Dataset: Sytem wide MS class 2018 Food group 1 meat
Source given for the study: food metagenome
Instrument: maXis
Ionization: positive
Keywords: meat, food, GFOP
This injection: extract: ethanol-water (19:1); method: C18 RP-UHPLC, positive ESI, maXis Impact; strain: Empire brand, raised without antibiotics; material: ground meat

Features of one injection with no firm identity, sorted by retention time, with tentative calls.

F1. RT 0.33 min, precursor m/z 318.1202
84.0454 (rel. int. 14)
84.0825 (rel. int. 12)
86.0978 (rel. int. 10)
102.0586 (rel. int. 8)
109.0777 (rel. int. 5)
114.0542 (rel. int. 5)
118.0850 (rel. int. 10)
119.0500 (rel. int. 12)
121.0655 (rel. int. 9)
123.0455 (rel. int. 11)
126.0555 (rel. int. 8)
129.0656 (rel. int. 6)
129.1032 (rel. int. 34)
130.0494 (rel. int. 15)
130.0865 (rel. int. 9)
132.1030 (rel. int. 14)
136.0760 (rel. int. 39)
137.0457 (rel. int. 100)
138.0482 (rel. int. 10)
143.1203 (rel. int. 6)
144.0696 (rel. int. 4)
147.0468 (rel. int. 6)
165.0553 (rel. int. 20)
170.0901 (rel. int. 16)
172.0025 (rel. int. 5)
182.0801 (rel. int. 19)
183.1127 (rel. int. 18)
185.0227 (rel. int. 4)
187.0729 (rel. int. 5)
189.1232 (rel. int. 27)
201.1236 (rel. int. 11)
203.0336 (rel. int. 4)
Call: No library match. Tentative formulas, best first: C14H16N5O4+ (66% of fragment height). By mass alone: 136.0760 C8H10NO+, 130.0865 C6H12NO2+, 130.0494 C5H8NO3+, 129.1032 C6H13N2O+, 129.0656 C5H9N2O2+, 126.0555 C6H8NO2+, 121.0655 C8H9O+, 84.0454 C4H6NO+.

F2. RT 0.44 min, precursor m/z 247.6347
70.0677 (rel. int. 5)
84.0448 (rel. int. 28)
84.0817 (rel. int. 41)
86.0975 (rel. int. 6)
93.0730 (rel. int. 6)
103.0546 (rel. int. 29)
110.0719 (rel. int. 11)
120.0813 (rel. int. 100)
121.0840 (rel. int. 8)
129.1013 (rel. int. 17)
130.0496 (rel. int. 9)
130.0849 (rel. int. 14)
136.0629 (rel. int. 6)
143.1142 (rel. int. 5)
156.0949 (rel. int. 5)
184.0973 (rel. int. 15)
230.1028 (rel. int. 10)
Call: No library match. No formula scored well.

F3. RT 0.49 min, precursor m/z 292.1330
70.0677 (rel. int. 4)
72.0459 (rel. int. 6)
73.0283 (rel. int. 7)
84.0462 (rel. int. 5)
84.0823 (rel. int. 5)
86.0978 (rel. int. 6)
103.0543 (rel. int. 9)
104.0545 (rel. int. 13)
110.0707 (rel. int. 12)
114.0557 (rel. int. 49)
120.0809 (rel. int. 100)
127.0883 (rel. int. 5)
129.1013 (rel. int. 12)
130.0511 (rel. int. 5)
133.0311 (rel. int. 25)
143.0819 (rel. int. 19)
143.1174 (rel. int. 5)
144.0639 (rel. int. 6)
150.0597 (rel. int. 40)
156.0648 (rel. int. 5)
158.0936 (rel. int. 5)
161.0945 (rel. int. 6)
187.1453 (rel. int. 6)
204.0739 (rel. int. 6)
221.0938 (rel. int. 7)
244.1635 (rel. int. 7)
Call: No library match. No formula scored well. By mass alone: 143.0819 C6H11N2O2+, 120.0809 C8H10N+, 114.0557 C5H8NO2+, 103.0543 C8H7+, 73.0283 C3H5O2+.

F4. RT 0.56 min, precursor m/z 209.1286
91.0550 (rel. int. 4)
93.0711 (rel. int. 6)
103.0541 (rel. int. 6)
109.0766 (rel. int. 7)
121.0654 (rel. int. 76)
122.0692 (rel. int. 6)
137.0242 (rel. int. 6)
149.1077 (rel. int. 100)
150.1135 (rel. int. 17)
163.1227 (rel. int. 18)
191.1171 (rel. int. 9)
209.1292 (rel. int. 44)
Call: Composition C11H17N2O2+; not identified further. A better scan would help confirm this.
Annotated peaks: 91.0550: C7H7+ (loss of C4H10N2O2); 93.0711: C7H9+ (loss of C4H8N2O2); 103.0541: C8H7+ (loss of C3H10N2O2); 109.0766: C6H9N2+ (loss of C5H8O2); 121.0654: C8H9O+ (loss of C3H8N2O); 149.1077: C9H13N2+ (loss of C2H4O2); 163.1227: C10H15N2+ (loss of CH2O2); 209.1292: C11H17N2O2+ (precursor)

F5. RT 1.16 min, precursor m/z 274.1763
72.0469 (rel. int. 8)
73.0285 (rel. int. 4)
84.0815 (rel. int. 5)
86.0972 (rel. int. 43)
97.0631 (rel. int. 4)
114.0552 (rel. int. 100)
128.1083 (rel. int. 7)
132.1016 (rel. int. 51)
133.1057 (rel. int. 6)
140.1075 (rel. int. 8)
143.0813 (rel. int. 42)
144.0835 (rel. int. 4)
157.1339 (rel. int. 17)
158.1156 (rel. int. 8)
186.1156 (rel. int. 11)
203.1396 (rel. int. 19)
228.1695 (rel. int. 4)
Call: Ion C12H24N3O4+, likely [M+H]+ of C12H23N3O4; structure open.
Annotated peaks: 73.0285: C3H5O2+; 84.0815: C5H10N+ (loss of C7H14N2O4); 86.0972: C5H12N+ (loss of C7H12N2O4); 114.0552: C5H8NO2+ (loss of C7H16N2O2); 128.1083: C7H14NO+ (loss of C5H10N2O3); 132.1016: C6H14NO2+ (loss of C6H10N2O2); 140.1075: C8H14NO+ (loss of C4H10N2O3); 143.0813: C6H11N2O2+ (loss of C6H13NO2); 157.1339: C8H17N2O+ (loss of C4H7NO3); 186.1156: C12H14N2+•; 203.1396: C9H19N2O3+ (loss of C3H5NO)

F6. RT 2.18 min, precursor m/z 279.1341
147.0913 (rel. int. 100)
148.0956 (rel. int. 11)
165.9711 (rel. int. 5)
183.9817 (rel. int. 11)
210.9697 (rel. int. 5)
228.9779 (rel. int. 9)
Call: [M+H]+ of C14H18N2O4, probably alpha-ribazole, Cc1cc2ncn(C3OC(CO)C(O)C3O)c2cc1C.
Annotated peaks: 147.0913: C9H11N2+ (*n1cnc2cc(C)c(C)cc21)
Ranked candidates for C14H18N2O4 [M+H]+: 0.77 alpha-ribazole, Cc1cc2ncn(C3OC(CO)C(O)C3O)c2cc1C; 0.23 none of these

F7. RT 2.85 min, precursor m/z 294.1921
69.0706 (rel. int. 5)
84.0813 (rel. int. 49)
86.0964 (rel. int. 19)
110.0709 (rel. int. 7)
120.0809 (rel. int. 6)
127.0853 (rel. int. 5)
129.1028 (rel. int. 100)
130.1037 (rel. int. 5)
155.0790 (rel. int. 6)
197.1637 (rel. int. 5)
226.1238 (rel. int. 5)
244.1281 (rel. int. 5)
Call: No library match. No formula scored well. By mass alone: 129.1028 C6H13N2O+, 110.0709 C5H8N3+, 86.0964 C5H12N+, 84.0813 C5H10N+.

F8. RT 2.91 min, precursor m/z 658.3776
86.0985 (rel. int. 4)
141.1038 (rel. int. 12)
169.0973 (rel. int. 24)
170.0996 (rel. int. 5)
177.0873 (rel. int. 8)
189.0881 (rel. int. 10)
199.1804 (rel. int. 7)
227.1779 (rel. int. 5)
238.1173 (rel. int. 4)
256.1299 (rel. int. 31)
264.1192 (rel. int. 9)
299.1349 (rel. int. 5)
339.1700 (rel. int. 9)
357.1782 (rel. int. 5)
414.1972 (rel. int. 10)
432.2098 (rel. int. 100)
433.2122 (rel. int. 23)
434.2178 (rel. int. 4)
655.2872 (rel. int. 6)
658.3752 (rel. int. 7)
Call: Ion C29H52N7O10+, likely [M+H]+ of C29H51N7O10; structure open. Class: Polypeptides.
Annotated peaks: 169.0973: C8H13N2O2+; 177.0873: C6H13N2O4+; 199.1804: C11H23N2O+; 256.1299: C11H18N3O4+; 264.1192: C9H18N3O6+; 357.1782: C15H25N4O6+; 432.2098: C17H30N5O8+; 658.3752: C29H52N7O10+ (precursor)

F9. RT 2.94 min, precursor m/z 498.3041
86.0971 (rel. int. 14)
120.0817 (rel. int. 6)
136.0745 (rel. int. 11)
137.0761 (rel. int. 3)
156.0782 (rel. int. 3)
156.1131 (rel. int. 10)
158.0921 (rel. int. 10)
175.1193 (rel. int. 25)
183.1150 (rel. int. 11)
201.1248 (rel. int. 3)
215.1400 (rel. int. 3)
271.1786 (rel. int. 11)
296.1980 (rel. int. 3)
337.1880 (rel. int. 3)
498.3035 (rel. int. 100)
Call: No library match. No formula scored well. By mass alone: 158.0921 C6H12N3O2+, 156.1131 C7H14N3O+, 120.0817 C8H10N+, 86.0971 C5H12N+.

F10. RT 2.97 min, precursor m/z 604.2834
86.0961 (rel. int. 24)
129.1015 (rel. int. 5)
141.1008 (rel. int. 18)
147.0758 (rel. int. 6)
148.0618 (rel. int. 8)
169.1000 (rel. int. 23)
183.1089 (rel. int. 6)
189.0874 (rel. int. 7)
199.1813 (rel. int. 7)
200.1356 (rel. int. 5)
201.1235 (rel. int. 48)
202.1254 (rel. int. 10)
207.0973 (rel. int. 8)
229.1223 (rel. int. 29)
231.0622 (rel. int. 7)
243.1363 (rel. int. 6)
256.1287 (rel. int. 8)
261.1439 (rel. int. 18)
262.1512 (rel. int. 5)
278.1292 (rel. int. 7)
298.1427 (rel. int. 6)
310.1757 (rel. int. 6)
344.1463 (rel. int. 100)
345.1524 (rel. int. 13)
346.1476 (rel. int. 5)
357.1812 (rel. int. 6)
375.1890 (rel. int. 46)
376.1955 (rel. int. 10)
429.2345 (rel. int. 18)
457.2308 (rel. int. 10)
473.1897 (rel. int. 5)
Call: Ion C25H42N5O12+, likely [M+H]+ of C25H41N5O12; structure open.
Annotated peaks: 86.0961: C5H12N+; 183.1089: C4H15N4O4+; 189.0874: C7H13N2O4+; 199.1813: C11H23N2O+; 201.1235: C9H17N2O3+; 207.0973: C7H15N2O5+; 229.1223: C15H17O2+; 231.0622: C8H11N2O6+; 256.1287: C11H18N3O4+; 262.1512: C9H20N5O4+; 278.1292: C17H16N3O+; 310.1757: C15H24N3O4+; 344.1463: C14H22N3O7+; 346.1476: C10H24N3O10+; 375.1890: C15H27N4O7+; 376.1955: C15H28N4O7+•; 473.1897: C19H29N4O10+ (loss of C6H13NO2)
Ranked candidates for C25H41N5O12 [M+H]+: 0.07 CCC(C)C(N)C(=O)NC(CC(=O)O)C(=O)NC(CC(=O)O)C(=O)NC(C(=O)NC(CCC(=O)O)C(=O)O)C(C)CC (in silico); 0.05 CCC(C)C(NC(=O)C(CC(=O)O)NC(=O)C(CC(=O)O)NC(=O)C(N)CC(C)C)C(=O)NC(CCC(=O)O)C(=O)O (in silico); 0.88 none of these

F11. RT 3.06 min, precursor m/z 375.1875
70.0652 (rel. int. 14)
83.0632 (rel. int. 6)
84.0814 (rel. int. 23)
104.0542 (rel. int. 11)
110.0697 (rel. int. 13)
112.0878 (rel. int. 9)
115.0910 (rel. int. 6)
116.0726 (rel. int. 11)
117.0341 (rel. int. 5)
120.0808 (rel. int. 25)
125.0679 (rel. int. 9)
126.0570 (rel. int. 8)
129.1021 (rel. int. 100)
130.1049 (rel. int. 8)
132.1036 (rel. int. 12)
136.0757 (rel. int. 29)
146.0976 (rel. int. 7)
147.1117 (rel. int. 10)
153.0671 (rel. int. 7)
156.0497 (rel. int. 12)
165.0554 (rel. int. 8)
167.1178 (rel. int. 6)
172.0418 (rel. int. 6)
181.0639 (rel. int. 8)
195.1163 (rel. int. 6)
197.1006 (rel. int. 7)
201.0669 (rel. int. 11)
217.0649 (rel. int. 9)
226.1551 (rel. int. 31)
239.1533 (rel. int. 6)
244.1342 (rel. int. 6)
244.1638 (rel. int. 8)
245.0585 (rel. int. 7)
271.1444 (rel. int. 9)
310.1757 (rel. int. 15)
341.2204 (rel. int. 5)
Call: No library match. No formula scored well. By mass alone: 120.0808 C8H10N+, 84.0814 C5H10N+, 70.0652 C4H8N+.

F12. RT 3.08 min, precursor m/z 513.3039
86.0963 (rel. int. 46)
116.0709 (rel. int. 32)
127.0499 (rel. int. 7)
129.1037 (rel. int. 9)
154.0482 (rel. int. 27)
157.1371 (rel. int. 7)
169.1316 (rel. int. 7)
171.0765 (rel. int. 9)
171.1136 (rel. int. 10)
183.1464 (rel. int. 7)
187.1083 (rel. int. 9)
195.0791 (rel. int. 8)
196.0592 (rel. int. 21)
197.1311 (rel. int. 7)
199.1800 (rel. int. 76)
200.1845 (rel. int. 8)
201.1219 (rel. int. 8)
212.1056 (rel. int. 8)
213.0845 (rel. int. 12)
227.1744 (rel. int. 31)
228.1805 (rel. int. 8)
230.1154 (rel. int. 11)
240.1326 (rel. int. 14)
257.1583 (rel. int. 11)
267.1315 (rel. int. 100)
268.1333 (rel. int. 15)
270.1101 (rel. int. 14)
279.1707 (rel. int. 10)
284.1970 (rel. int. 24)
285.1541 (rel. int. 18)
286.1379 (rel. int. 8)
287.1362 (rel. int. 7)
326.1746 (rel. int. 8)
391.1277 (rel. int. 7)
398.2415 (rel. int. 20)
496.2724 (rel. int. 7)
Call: Tentative composition C23H41N6O7+. This spectrum alone may not be enough to confirm it.
Annotated peaks: 86.0963: C5H12N+; 116.0709: C5H10NO2+; 127.0499: C5H7N2O2+; 171.0765: C7H11N2O3+; 171.1136: C8H15N2O2+; 187.1083: C8H15N2O3+; 257.1583: C6H21N6O5+; 267.1315: C8H19N4O6+; 270.1101: C11H16N3O5+; 279.1707: C15H23N2O3+; 284.1970: C14H26N3O3+; 287.1362: C11H19N4O5+; 326.1746: C20H24NO3+ (loss of C3H17N5O4); 398.2415: C18H32N5O5+ (loss of C5H9NO2)
Ranked candidates for C23H40N6O7 [M+H]+: 0.14 CC(N)C(=O)NC(C(=O)N1CCCC1C(=O)NC(C(=O)NC(CCC(N)=O)C(=O)O)C(C)C)C(C)C (in silico); 0.86 none of these

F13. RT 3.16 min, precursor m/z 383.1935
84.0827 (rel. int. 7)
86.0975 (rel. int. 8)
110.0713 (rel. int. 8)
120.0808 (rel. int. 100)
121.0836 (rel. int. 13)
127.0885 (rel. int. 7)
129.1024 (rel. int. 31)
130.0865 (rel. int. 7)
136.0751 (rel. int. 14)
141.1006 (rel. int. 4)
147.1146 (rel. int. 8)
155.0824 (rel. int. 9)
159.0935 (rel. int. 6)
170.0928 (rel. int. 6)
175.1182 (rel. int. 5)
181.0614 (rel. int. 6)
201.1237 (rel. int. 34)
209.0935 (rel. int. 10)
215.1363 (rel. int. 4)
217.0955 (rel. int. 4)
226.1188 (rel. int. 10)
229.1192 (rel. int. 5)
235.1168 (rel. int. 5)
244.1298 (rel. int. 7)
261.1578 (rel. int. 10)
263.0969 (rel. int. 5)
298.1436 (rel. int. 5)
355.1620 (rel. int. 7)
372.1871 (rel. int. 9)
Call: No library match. No formula scored well. By mass alone: 170.0928 C7H12N3O2+, 130.0865 C6H12NO2+, 120.0808 C8H10N+, 110.0713 C5H8N3+.

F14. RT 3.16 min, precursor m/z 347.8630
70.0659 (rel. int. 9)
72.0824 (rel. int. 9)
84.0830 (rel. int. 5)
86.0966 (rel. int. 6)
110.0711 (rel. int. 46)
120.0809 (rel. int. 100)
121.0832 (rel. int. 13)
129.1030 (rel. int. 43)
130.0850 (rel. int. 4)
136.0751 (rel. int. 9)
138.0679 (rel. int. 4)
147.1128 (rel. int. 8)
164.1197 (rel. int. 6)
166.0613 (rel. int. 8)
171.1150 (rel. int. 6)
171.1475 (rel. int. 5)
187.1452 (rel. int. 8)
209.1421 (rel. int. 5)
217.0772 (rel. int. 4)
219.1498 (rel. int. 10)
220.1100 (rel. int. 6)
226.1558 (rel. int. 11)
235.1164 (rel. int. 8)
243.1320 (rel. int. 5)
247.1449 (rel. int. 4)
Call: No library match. No formula scored well. By mass alone: 147.1128 C6H15N2O2+, 129.1030 C6H13N2O+, 120.0809 C8H10N+, 110.0711 C5H8N3+, 86.0966 C5H12N+, 70.0659 C4H8N+.

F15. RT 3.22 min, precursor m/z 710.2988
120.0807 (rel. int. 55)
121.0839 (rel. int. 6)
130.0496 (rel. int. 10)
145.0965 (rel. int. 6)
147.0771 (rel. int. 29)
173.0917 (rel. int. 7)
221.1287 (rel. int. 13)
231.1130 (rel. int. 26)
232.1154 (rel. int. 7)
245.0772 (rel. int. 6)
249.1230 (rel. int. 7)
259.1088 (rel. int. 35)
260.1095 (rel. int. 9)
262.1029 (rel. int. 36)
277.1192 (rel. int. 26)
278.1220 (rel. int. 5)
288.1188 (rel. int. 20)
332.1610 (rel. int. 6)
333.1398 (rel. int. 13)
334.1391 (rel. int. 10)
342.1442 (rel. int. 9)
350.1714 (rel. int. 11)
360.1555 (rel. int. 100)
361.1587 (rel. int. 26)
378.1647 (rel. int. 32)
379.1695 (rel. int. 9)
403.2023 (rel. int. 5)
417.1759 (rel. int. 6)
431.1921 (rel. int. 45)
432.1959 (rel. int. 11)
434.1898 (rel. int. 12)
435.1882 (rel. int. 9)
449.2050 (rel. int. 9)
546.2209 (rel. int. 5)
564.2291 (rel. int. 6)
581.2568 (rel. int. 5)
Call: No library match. No formula scored well. By mass alone: 173.0917 C7H13N2O3+, 147.0771 C5H11N2O3+, 130.0496 C5H8NO3+, 120.0807 C8H10N+.

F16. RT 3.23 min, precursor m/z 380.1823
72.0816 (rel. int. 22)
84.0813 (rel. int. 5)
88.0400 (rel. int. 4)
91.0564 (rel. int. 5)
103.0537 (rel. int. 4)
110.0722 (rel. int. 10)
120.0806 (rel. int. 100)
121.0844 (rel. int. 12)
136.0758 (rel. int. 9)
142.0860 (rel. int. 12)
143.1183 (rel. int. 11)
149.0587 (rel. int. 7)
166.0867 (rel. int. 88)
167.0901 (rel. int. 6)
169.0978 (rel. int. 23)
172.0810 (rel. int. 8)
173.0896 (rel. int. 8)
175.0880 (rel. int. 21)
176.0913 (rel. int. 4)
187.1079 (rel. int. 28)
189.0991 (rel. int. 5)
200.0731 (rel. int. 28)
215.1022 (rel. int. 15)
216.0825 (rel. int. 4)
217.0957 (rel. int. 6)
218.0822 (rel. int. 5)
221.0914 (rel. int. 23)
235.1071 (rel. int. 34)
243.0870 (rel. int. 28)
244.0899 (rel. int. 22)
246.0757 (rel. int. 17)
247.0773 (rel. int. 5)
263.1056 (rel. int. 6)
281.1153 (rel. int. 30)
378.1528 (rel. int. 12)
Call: Ion C18H26N3O6+, likely [M+H]+ of C18H25N3O6; structure open.
Annotated peaks: 72.0816: C4H10N+; 84.0813: C5H10N+; 88.0400: C3H6NO2+; 103.0537: C8H7+; 110.0722: C5H8N3+; 120.0806: C8H10N+; 136.0758: C8H10NO+; 142.0860: C7H12NO2+; 143.1183: C7H15N2O+; 166.0867: C9H12NO2+; 169.0978: C8H13N2O2+; 187.1079: C8H15N2O3+ (loss of C10H11NO3); 215.1022: C9H15N2O4+ (loss of C9H11NO2); 218.0822: C12H12NO3+ (loss of C6H14N2O3); 243.0870: C11H15O6+ (loss of C7H11N3); 246.0757: C13H12NO4+ (loss of C5H14N2O2); 281.1153: C16H15N3O2+•
Ranked candidates for C18H25N3O6 [M+H]+: 0.30 Val-Asp-Phe, CC(C)C(N)C(=O)NC(CC(=O)O)C(=O)NC(Cc1ccccc1)C(=O)O; 0.70 none of these
